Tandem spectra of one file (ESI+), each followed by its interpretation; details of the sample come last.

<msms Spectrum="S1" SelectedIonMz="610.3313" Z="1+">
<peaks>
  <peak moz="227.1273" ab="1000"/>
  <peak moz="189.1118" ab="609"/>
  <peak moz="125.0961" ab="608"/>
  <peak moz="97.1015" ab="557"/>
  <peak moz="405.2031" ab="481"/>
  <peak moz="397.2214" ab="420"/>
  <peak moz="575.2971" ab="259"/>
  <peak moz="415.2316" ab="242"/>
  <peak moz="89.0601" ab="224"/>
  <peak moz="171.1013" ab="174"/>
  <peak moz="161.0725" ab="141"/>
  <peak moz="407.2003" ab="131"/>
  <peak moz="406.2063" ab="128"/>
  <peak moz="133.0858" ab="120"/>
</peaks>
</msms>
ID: Losses from the precursor: H2O + NH3 to 575.2971. By mass alone: 125.0961 C8H13O+, 97.1015 C7H13+, 89.0601 C4H9O2+. Possible markers: 89.0601 (polyethylene glycol unit). Elutes at 318 s.

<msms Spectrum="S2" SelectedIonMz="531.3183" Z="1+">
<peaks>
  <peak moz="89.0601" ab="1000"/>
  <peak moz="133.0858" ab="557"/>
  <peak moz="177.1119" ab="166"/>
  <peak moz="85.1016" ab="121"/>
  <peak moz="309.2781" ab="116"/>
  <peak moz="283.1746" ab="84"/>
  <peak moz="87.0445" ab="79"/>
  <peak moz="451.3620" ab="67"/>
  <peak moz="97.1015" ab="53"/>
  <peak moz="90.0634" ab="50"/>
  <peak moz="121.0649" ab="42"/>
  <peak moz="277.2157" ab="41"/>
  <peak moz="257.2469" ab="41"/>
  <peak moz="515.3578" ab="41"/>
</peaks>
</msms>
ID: [M+H]+ of C24H50O10S; a weak lead is CCCCCCCCCCCCOCCOCCOCCOCCOCCOCCOS(=O)(=O)O or something close to it. Confidence 0.58. Elutes at 317 s.
Candidates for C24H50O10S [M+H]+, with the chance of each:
- 58% CCCCCCCCCCCCOCCOCCOCCOCCOCCOCCOS(=O)(=O)O
- 42% something else
Peaks:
- 85.1016 C6H13+
- 87.0445 C4H7O2+
- 89.0601 C4H9O2+
- 97.1015 C7H13+
- 121.0649 C8H9O+
- 257.2469 C16H33O2+
- 277.2157 C18H29O2+
- 283.1746 C12H27O7+
- 451.3620 C24H51O7+ loss of SO3

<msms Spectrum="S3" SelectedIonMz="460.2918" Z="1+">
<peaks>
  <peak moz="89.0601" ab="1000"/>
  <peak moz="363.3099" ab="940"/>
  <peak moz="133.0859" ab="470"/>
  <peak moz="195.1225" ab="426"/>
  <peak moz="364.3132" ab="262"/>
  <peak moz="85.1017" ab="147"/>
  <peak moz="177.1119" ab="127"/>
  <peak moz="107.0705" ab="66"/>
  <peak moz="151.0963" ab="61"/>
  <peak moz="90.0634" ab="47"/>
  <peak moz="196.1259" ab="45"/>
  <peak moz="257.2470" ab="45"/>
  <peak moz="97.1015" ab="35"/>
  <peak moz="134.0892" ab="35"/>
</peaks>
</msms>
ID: Likely CCCCCCCCCCCCOCCOCCOCCOCCOS(=O)(=O)O or a close isomer (C20H42O8S, [M+NH4]+). Confidence 0.75. Elutes at 314 s.
Candidates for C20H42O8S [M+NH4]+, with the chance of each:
- 75% CCCCCCCCCCCCOCCOCCOCCOCCOS(=O)(=O)O
- 25% something else
Peaks:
- 85.1017 C6H13+
- 89.0601 C4H9O2+
- 107.0705 C4H11O3+
- 151.0963 C6H15O4+
- 195.1225 C8H19O5+
- 257.2470 C16H33O2+
- 363.3099 C20H43O5+ loss of H3NO3S

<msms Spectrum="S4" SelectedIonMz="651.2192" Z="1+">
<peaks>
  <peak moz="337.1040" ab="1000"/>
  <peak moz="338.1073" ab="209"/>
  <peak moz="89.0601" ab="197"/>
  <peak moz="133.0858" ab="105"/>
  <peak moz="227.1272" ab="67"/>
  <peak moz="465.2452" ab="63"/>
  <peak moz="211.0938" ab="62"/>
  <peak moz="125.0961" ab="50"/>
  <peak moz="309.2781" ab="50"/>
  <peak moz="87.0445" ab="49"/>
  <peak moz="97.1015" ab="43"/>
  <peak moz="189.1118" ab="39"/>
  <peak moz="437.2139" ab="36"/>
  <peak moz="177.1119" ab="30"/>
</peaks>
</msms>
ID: Ion formula probably C36H36NaO10+. Confidence 0.83. Elutes at 305 s.
Peaks:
- 87.0445 C4H7O2+
- 97.1015 C7H13+
- 125.0961 C8H13O+
- 211.0938 C9H16NaO4+
- 227.1272 C12H19O4+
- 337.1040 C18H18NaO5+

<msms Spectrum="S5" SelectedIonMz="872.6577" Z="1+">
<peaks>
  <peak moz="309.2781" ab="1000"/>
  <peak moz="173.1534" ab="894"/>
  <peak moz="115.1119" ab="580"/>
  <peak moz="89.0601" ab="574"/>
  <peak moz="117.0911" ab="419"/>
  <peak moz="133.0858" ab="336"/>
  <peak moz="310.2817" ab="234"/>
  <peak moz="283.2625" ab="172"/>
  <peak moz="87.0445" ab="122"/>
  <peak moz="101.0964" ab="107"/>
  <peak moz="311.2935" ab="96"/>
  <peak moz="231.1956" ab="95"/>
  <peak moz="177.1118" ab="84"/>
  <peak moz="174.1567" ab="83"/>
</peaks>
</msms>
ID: By mass alone: 117.0911 C6H13O2+, 115.1119 C7H15O+, 101.0964 C6H13O+, 89.0601 C4H9O2+, 87.0445 C4H7O2+. Possible markers: 89.0601 (polyethylene glycol unit). Elutes at 352 s.

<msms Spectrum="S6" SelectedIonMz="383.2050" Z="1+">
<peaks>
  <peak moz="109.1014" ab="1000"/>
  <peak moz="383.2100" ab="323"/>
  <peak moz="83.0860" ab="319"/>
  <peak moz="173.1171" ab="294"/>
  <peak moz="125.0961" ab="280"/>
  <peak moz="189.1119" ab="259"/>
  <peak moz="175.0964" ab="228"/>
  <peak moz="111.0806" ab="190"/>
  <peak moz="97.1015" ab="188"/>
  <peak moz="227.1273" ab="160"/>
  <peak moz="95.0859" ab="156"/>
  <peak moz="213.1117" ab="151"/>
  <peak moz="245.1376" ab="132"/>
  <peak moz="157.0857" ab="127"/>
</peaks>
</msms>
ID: Ion formula probably C20H31O7+. Another ion of the same compound would help confirm this. Confidence 0.61. Elutes at 285 s.
Peaks:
- 83.0860 C6H11+
- 95.0859 C7H11+
- 97.1015 C7H13+
- 109.1014 C8H13+
- 111.0806 C7H11O+
- 125.0961 C8H13O+
- 157.0857 C8H13O3+
- 173.1171 C9H17O3+
- 175.0964 C8H15O4+
- 189.1119 C9H17O4+
- 213.1117 C11H17O4+
- 227.1273 C12H19O4+
- 245.1376 C12H21O5+
- 383.2100 precursor

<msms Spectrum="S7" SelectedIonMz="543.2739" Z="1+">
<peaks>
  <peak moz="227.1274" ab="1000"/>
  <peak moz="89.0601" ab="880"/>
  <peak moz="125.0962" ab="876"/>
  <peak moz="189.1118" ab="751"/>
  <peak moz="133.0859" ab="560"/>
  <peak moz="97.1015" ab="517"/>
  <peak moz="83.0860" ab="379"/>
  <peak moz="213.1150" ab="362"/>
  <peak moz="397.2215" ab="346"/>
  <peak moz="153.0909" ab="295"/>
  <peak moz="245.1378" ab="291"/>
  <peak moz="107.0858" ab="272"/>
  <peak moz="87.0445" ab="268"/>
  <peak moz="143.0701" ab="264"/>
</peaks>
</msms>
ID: By mass alone: 125.0962 C8H13O+, 107.0858 C8H11+, 97.1015 C7H13+, 89.0601 C4H9O2+, 87.0445 C4H7O2+, 83.0860 C6H11+. Possible markers: 89.0601 (polyethylene glycol unit). Candidate ion formulas, none certain: C22H43N2O13+ (score 0.41, explains 100%); C26H43N2O8S+ (score 0.11, explains 100%). Elutes at 267 s.

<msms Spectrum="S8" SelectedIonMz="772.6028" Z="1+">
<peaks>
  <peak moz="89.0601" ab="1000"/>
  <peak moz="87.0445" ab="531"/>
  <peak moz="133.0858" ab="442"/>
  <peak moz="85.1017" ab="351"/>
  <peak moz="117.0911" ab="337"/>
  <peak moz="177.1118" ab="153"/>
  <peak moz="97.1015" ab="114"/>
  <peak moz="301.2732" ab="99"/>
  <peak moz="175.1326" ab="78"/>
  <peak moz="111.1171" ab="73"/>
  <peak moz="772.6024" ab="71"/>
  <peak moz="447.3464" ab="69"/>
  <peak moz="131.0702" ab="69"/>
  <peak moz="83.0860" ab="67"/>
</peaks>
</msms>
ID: By mass alone: 131.0702 C6H11O3+, 117.0911 C6H13O2+, 111.1171 C8H15+, 97.1015 C7H13+, 89.0601 C4H9O2+, 87.0445 C4H7O2+, 85.1017 C6H13+, 83.0860 C6H11+. Possible markers: 89.0601 (polyethylene glycol unit). Elutes at 359 s.

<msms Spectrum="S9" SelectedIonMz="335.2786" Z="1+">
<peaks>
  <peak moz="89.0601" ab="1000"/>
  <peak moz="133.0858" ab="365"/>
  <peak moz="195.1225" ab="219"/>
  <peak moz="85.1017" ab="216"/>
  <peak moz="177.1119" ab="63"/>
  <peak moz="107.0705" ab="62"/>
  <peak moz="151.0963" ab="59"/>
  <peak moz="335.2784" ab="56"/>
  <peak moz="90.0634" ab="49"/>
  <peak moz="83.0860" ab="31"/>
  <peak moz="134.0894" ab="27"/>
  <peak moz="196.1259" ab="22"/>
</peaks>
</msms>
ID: [M+H]+ of C18H38O5; a weak lead is 2-[2-[2-(2-decoxyethoxy)ethoxy]ethoxy]ethanol, CCCCCCCCCCOCCOCCOCCOCCO or something close to it. Likely class: Organooxygen compounds. Confidence 0.56. Elutes at 316 s.
Candidates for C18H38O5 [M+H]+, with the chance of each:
- 56% 2-[2-[2-(2-decoxyethoxy)ethoxy]ethoxy]ethanol, CCCCCCCCCCOCCOCCOCCOCCO
- 6% 2-[2-[2-[2-(3-methylnonoxy)ethoxy]ethoxy]ethoxy]ethanol, CCCCCCC(C)CCOCCOCCOCCOCCO
- 3% 2-[2-[2-[2-(2-methylnonoxy)ethoxy]ethoxy]ethoxy]ethanol, CCCCCCCC(C)COCCOCCOCCOCCO
- 35% something else
Peaks:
- 85.1017 C6H13+
- 107.0705 C4H11O3+
- 151.0963 C6H15O4+
- 195.1225 C8H19O5+
- 335.2784 precursor

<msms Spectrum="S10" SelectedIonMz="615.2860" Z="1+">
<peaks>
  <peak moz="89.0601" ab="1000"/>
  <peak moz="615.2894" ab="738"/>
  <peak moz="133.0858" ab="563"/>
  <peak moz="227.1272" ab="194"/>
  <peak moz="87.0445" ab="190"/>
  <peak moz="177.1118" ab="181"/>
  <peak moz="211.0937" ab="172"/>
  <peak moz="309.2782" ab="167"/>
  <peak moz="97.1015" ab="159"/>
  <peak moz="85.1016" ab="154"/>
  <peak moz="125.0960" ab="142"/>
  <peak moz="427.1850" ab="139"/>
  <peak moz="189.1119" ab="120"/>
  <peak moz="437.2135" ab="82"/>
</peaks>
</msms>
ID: By mass alone: 125.0960 C8H13O+, 97.1015 C7H13+, 89.0601 C4H9O2+, 87.0445 C4H7O2+, 85.1016 C6H13+. Possible markers: 89.0601 (polyethylene glycol unit). Candidate ion formulas, none certain: C27H43N4O12+ (score 0.10, explains 92%). Elutes at 318 s.

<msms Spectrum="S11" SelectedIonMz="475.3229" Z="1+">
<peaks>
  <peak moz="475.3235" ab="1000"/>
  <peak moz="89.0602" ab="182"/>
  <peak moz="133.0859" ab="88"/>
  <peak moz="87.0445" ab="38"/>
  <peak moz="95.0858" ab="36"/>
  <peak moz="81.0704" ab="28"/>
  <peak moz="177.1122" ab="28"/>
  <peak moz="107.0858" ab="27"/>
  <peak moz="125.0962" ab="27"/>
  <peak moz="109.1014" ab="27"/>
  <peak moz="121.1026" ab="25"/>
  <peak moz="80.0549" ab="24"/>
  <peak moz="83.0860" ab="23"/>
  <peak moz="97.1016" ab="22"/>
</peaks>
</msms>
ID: Likely formula C23H48O8 ([M+Na]+, ion C23H48NaO8+). Likely class: Organooxygen compounds. Another ion of the same compound would help confirm this. Confidence 0.81. Elutes at 307 s.
Peaks:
- 81.0704 C6H9+
- 83.0860 C6H11+
- 87.0445 C4H7O2+
- 89.0602 C4H9O2+
- 95.0858 C7H11+
- 97.1016 C7H13+
- 107.0858 C8H11+
- 109.1014 C8H13+
- 125.0962 C8H13O+
- 475.3235 precursor

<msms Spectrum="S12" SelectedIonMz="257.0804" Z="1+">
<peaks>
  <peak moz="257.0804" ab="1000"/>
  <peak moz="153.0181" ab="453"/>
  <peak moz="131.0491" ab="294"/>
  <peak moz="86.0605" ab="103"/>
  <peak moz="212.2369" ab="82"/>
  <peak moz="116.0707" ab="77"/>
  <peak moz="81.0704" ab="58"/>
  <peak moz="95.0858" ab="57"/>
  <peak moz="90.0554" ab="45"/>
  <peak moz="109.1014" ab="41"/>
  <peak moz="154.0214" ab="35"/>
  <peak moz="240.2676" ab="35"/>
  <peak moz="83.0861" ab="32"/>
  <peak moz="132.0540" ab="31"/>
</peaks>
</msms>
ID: [M+H]+ of C15H12O4; best candidate, uncertain: Pinocembrin, O=C1CC(c2ccccc2)Oc2cc(O)cc(O)c21. Confidence 0.57. Elutes at 272 s.
Candidates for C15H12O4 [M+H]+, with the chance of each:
- 57% Pinocembrin, O=C1CC(c2ccccc2)Oc2cc(O)cc(O)c21
- 7% Pinocembrin chalcone, O=C(C=Cc1ccccc1)c1c(O)cc(O)cc1O
- 3% O=C1CC(c2ccccc2)Oc2c1ccc(O)c2O
- 33% something else
Peaks:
- 131.0491 C9H7O+
- 153.0181 C7H5O4+
- 257.0804 precursor

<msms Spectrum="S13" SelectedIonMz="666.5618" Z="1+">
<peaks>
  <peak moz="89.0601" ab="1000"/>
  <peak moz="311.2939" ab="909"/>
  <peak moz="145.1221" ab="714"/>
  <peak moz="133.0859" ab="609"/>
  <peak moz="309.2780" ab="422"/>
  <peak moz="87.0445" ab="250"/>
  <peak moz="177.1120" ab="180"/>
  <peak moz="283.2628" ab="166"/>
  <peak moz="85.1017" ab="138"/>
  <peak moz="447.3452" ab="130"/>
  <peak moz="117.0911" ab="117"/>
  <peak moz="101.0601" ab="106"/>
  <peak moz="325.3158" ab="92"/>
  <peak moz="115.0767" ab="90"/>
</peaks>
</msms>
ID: By mass alone: 117.0911 C6H13O2+, 101.0601 C5H9O2+, 89.0601 C4H9O2+, 87.0445 C4H7O2+, 85.1017 C6H13+. Possible markers: 89.0601 (polyethylene glycol unit). Elutes at 370 s.

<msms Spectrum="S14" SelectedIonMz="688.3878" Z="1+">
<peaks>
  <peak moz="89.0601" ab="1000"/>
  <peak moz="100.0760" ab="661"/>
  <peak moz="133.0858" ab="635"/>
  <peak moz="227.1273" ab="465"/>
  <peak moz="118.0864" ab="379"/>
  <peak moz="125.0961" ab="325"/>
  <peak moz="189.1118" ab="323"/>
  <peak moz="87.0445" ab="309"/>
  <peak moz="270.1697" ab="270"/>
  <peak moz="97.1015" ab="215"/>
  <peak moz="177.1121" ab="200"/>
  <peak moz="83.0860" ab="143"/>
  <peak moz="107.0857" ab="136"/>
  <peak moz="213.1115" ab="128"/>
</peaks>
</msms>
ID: By mass alone: 125.0961 C8H13O+, 118.0864 C5H12NO2+, 107.0857 C8H11+, 100.0760 C5H10NO+, 97.1015 C7H13+, 89.0601 C4H9O2+, 87.0445 C4H7O2+, 83.0860 C6H11+. Possible markers: 89.0601 (polyethylene glycol unit). Candidate ion formulas, none certain: C34H58NO13+ (score 0.20, explains 100%). Elutes at 298 s.

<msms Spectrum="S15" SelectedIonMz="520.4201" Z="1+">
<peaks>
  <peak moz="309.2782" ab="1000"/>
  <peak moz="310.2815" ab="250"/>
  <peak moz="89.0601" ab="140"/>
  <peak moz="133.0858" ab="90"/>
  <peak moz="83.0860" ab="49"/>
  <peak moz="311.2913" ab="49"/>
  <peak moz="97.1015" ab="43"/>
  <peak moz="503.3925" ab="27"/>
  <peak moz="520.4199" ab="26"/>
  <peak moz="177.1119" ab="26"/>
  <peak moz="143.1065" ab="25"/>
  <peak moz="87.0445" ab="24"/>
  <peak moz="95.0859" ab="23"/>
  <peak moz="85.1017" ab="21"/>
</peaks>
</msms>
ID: Likely formula C28H54O7 ([M+NH4]+, ion C28H58NO7+). Some main peaks are unassigned, so the spectrum may be mixed. Elutes at 361 s.

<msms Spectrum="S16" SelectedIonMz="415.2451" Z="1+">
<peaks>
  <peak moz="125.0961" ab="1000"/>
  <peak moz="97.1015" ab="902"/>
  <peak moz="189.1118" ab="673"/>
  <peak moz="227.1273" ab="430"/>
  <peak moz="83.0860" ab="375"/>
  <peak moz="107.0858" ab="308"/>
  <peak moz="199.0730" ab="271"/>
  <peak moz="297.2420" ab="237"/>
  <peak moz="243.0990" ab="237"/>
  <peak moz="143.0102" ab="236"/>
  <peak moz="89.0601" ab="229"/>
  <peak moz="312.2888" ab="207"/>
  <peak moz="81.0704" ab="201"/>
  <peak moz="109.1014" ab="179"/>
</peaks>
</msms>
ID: Likely bis(2-butoxyethyl) 2-(3-hydroxybutoxy)ethyl phosphate, CCCCOCCOP(=O)(OCCOCCCC)OCCOCCC(C)O or a close isomer (C18H39O8P, [M+H]+). A better scan would help confirm this. Confidence 0.72. Elutes at 272 s.
Candidates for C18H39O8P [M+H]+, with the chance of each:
- 13% bis(2-butoxyethyl) 2-(3-hydroxybutoxy)ethyl phosphate, CCCCOCCOP(=O)(OCCOCCCC)OCCOCCC(C)O
- 8% bis(2-butoxyethyl) 2-(4-hydroxybutoxy)ethyl phosphate, CCCCOCCOP(=O)(OCCOCCCC)OCCOCCCCO
- 79% something else
Peaks:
- 81.0704 C6H9+
- 83.0860 C6H11+
- 89.0601 C4H9O2+
- 97.1015 C7H13+
- 107.0858 C8H11+
- 109.1014 C8H13+
- 125.0961 C8H13O+
- 143.0102 C2H8O5P+
- 189.1118 C9H17O4+
- 199.0730 C6H16O5P+
- 227.1273 C12H19O4+
- 243.0990 C8H20O6P+

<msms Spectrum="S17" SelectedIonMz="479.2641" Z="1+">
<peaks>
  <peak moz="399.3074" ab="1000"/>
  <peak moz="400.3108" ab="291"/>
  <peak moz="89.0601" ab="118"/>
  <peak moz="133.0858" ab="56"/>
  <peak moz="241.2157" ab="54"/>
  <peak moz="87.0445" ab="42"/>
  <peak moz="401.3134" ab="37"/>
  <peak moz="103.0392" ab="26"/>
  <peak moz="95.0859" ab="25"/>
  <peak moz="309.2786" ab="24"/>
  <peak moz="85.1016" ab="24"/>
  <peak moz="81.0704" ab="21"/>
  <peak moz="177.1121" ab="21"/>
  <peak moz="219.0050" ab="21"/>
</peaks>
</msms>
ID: Likely formula C21H44O8S ([M+Na]+, ion C21H44NaO8S+). Another ion of the same compound would help confirm this. Confidence 0.77. Elutes at 334 s.
Peaks:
- 87.0445 C4H7O2+
- 89.0601 C4H9O2+
- 241.2157 C15H29O2+
- 399.3074 C21H44NaO5+ loss of SO3

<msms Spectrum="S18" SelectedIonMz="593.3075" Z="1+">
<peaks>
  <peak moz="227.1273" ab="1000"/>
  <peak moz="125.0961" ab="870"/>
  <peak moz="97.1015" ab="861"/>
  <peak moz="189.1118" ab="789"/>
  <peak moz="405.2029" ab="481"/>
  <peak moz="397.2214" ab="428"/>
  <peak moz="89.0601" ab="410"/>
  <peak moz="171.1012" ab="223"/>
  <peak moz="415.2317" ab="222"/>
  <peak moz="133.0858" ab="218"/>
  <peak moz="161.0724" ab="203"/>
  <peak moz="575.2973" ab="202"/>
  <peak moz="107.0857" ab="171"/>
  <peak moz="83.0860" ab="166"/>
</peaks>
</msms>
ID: Losses from the precursor: H2O to 575.2973. By mass alone: 125.0961 C8H13O+, 107.0857 C8H11+, 97.1015 C7H13+, 89.0601 C4H9O2+, 83.0860 C6H11+. Possible markers: 89.0601 (polyethylene glycol unit). Elutes at 318 s.

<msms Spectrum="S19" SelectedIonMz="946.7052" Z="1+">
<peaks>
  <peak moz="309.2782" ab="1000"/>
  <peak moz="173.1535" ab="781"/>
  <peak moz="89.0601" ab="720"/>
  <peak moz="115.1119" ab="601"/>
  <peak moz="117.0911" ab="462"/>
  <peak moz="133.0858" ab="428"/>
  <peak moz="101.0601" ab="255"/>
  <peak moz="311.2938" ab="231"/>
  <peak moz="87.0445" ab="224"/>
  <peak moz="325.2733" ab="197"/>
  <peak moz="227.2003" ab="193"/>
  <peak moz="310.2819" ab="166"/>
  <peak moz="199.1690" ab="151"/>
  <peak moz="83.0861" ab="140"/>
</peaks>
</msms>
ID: Ion formula probably C48H100NO16+. Another ion of the same compound would help confirm this. Confidence 0.51. Elutes at 368 s.
Peaks:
- 83.0861 C6H11+
- 87.0445 C4H7O2+
- 89.0601 C4H9O2+
- 101.0601 C5H9O2+
- 115.1119 C7H15O+
- 117.0911 C6H13O2+
- 173.1535 C10H21O2+
- 199.1690 C12H23O2+
- 227.2003 C14H27O2+
- 309.2782 C20H37O2+
- 311.2938 C20H39O2+
- 325.2733 C20H37O3+

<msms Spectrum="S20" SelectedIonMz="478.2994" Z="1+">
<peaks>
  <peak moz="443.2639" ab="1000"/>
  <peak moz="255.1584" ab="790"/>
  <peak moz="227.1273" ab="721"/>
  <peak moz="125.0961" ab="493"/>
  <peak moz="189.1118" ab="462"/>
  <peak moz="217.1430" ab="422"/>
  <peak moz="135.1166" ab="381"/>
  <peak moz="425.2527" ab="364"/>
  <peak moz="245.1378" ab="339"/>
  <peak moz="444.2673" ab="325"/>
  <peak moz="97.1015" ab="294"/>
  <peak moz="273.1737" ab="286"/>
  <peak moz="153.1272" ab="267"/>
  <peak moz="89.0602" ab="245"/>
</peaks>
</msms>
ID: Ion formula probably C23H44NO9+. Elutes at 273 s.
Peaks:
- 89.0602 C4H9O2+
- 97.1015 C7H13+
- 125.0961 C8H13O+
- 135.1166 C10H15+
- 153.1272 C10H17O+
- 189.1118 C9H17O4+
- 217.1430 C11H21O4+
- 227.1273 C12H19O4+
- 245.1378 C12H21O5+
- 255.1584 C14H23O4+
- 425.2527 C23H37O7+ loss of 2 H2O + NH3
- 443.2639 C23H39O8+ loss of H2O + NH3

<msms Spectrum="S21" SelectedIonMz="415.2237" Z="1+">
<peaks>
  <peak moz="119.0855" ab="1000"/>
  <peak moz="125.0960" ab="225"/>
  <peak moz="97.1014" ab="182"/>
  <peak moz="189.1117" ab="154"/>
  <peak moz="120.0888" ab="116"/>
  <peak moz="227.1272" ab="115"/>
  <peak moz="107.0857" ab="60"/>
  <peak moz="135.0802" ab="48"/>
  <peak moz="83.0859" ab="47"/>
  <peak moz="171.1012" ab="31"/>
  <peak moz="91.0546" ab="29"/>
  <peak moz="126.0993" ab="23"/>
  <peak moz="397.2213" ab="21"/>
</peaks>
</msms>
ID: By mass alone: 125.0960 C8H13O+, 119.0855 C9H11+, 107.0857 C8H11+, 97.1014 C7H13+. Elutes at 292 s.

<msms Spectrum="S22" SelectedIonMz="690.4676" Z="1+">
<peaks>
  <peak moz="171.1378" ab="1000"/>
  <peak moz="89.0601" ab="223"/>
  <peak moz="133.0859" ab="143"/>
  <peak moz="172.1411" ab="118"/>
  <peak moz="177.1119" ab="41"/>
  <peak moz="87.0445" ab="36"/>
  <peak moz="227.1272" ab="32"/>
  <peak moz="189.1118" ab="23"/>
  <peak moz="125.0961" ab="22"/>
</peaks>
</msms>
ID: By mass alone: 89.0601 C4H9O2+. Possible markers: 89.0601 (polyethylene glycol unit). Candidate ion formulas, none certain: C36H69NO9P+ (score 0.32, explains 91%). Elutes at 278 s.

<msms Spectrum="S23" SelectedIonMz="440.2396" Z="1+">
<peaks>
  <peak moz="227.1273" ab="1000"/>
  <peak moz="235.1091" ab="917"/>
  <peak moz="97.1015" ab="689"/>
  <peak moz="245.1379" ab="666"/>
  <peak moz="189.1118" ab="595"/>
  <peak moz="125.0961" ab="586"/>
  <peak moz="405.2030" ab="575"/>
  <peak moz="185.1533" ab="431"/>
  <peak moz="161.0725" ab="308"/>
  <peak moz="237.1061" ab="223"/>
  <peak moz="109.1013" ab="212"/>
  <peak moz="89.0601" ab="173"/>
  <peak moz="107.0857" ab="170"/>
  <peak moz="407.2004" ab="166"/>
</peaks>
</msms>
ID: Losses from the precursor: H2O + NH3 to 405.2030. By mass alone: 125.0961 C8H13O+, 109.1013 C8H13+, 107.0857 C8H11+, 97.1015 C7H13+, 89.0601 C4H9O2+. Possible markers: 89.0601 (polyethylene glycol unit). Candidate ion formulas, none certain: C19H39NO8P+ (score 0.21, explains 86%). Elutes at 298 s.

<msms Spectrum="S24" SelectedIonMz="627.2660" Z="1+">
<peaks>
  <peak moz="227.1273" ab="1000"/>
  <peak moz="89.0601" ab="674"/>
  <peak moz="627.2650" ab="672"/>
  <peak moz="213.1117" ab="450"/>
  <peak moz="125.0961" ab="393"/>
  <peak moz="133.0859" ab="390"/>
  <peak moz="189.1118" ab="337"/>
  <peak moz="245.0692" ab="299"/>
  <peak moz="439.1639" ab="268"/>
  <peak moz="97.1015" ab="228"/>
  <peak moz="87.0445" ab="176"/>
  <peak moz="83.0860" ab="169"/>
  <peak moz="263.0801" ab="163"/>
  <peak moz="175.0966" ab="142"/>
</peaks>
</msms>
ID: By mass alone: 125.0961 C8H13O+, 97.1015 C7H13+, 89.0601 C4H9O2+, 87.0445 C4H7O2+, 83.0860 C6H11+. Possible markers: 89.0601 (polyethylene glycol unit). Elutes at 287 s.

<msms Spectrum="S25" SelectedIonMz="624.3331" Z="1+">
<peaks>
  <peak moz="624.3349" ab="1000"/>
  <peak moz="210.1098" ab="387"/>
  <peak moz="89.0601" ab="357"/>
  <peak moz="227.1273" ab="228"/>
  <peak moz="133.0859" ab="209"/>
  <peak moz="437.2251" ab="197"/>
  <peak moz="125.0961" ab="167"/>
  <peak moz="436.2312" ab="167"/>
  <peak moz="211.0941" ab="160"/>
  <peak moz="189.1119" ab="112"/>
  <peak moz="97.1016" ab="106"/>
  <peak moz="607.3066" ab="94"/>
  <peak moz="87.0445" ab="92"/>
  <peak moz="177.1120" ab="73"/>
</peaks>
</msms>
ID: Likely formula C30H51NO11 ([M+Na]+, ion C30H51NNaO11+). Confidence 0.76. Elutes at 278 s.
Peaks:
- 87.0445 C4H7O2+
- 89.0601 C4H9O2+
- 97.1016 C7H13+
- 125.0961 C8H13O+
- 189.1119 C9H17O4+
- 210.1098 C9H17NNaO3+
- 211.0941 C9H16NaO4+
- 227.1273 C12H19O4+
- 607.3066 C30H48NaO11+ loss of NH3
- 624.3349 precursor

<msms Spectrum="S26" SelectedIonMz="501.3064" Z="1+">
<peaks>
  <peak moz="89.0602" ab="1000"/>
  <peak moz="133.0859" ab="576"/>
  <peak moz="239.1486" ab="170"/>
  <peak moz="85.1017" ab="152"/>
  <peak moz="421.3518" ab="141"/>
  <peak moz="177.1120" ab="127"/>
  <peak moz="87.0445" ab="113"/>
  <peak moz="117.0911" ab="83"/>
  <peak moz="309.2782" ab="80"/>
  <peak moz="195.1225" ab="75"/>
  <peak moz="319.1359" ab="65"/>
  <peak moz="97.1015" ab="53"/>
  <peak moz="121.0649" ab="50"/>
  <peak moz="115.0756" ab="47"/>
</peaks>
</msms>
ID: [M+H]+ of C23H48O9S; a weak lead is CCCCCCCCCCCCCOCCOCCOCCOCCOCCOS(=O)(=O)O or something close to it. Confidence 0.61. Elutes at 336 s.
Candidates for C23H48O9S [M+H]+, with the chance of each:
- 61% CCCCCCCCCCCCCOCCOCCOCCOCCOCCOS(=O)(=O)O
- 39% something else
Peaks:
- 85.1017 C6H13+
- 87.0445 C4H7O2+
- 89.0602 C4H9O2+
- 97.1015 C7H13+
- 115.0756 C6H11O2+
- 117.0911 C6H13O2+
- 121.0649 C8H9O+
- 195.1225 C8H19O5+
- 239.1486 C10H23O6+
- 309.2782 C20H37O2+
- 421.3518 C23H49O6+ loss of SO3

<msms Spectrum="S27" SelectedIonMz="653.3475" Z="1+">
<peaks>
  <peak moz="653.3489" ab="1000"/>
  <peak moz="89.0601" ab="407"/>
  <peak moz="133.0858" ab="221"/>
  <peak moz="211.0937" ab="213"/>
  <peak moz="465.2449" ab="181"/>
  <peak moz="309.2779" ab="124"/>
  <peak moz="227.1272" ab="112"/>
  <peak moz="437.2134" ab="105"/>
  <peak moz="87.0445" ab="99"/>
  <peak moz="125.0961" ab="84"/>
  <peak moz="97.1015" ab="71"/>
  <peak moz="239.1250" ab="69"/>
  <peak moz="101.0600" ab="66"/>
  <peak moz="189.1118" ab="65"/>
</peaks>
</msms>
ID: Likely formula C32H54O12 ([M+Na]+, ion C32H54NaO12+). A better scan would help confirm this. Confidence 0.70. Elutes at 306 s.
Peaks:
- 87.0445 C4H7O2+
- 89.0601 C4H9O2+
- 97.1015 C7H13+
- 101.0600 C5H9O2+
- 125.0961 C8H13O+
- 189.1118 C9H17O4+
- 211.0937 C9H16NaO4+
- 227.1272 C12H19O4+
- 239.1250 C11H20NaO4+
- 437.2134 C21H34NaO8+
- 465.2449 C23H38NaO8+
- 653.3489 precursor

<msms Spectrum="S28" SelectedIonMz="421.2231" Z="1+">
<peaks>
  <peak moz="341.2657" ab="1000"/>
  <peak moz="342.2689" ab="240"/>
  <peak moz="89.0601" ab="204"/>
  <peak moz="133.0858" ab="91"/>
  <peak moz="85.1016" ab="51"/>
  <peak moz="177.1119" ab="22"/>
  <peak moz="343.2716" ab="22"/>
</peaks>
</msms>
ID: Likely 2-[2-(2-dodecoxyethoxy)ethoxy]ethyl hydrogen sulfate, CCCCCCCCCCCCOCCOCCOCCOS(=O)(=O)O or a close isomer (C18H38O7S, [M+Na]+). Confidence 0.71. Elutes at 313 s.
Candidates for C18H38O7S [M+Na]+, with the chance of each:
- 71% 2-[2-(2-dodecoxyethoxy)ethoxy]ethyl hydrogen sulfate, CCCCCCCCCCCCOCCOCCOCCOS(=O)(=O)O
- 29% something else
Peaks:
- 85.1016 C6H13+
- 89.0601 C4H9O2+
- 341.2657 C18H38NaO4+ loss of SO3

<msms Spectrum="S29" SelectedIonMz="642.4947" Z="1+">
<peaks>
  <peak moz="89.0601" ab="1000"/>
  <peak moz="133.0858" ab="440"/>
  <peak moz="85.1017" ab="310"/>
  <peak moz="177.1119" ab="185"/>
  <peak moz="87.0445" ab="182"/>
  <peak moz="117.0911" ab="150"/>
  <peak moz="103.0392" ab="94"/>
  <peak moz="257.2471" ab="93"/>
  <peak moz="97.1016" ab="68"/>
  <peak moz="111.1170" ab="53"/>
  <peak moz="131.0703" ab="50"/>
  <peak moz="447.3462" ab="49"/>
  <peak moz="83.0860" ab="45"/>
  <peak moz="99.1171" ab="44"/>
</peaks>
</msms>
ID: By mass alone: 117.0911 C6H13O2+, 111.1170 C8H15+, 103.0392 C4H7O3+, 97.1016 C7H13+, 89.0601 C4H9O2+, 87.0445 C4H7O2+, 85.1017 C6H13+. Possible markers: 89.0601 (polyethylene glycol unit). Candidate ion formulas, none certain: C36H68NO8+ (score 0.28, explains 93%). Elutes at 346 s.

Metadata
Source given for the study: environmental samples
Mass spectrometer: Q Exactive
Preparation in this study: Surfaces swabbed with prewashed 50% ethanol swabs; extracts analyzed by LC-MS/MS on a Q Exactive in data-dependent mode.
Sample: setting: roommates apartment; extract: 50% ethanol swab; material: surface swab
Title: MS Human Habitat Group 4
Keywords: Room, floor, furniture, environment
MassIVE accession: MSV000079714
